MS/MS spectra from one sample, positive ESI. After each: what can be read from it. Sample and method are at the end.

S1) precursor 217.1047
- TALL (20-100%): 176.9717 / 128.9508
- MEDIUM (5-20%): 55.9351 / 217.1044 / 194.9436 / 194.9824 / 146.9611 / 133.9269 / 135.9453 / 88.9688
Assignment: Likely inorganic or metal-containing ion. RT 6.3 min.

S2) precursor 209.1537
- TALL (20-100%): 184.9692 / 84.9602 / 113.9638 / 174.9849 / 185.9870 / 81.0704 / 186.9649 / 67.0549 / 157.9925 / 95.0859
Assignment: Best ion formula, uncertain: C13H21O2+. A better scan would help confirm this. Some main peaks are unassigned, so the spectrum may be mixed. RT 6.7 min.

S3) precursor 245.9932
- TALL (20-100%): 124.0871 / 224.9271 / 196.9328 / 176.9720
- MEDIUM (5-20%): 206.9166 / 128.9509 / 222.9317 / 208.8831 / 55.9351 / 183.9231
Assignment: Likely inorganic or metal-containing ion. RT 6.3 min.

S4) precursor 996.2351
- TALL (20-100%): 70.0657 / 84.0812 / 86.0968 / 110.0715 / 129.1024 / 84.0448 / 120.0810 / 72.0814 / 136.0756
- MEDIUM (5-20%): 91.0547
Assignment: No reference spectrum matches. No confident formula. Small ions: 120.0810 C8H10N+, 110.0715 C5H8N3+, 91.0547 C7H7+, 86.0968 C5H12N+, 84.0812 C5H10N+, 84.0448 C4H6NO+, 72.0814 C4H10N+, 70.0657 C4H8N+. Commonly read as 120.0810 (phenylalanine immonium), 110.0715 (histidine immonium), 86.0968 (leucine or isoleucine immonium), though other structures fit. RT 6.2 min.

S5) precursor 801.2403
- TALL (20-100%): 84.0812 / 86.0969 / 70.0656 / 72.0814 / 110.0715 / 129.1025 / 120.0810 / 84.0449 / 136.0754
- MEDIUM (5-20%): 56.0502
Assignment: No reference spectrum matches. No confident formula. Small ions: 129.1025 C6H13N2O+, 120.0810 C8H10N+, 110.0715 C5H8N3+, 86.0969 C5H12N+, 84.0812 C5H10N+, 84.0449 C4H6NO+, 72.0814 C4H10N+, 70.0656 C4H8N+, 56.0502 C3H6N+. Commonly read as 120.0810 (phenylalanine immonium), 110.0715 (histidine immonium), 84.0812 (lysine or pipecolate immonium), though other structures fit. RT 6.2 min.

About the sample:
Organism: Mus musculus
Acquired on: Q Exactive
Study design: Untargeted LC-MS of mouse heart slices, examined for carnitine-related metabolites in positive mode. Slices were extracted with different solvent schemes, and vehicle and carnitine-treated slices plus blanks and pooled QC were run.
Material: heart slices
Extract: methanol-water (1:1)
Latitude and longitude as deposited: 35.19 N, 97.44 W
Method: C8 column, positive mode, Q Exactive
Study: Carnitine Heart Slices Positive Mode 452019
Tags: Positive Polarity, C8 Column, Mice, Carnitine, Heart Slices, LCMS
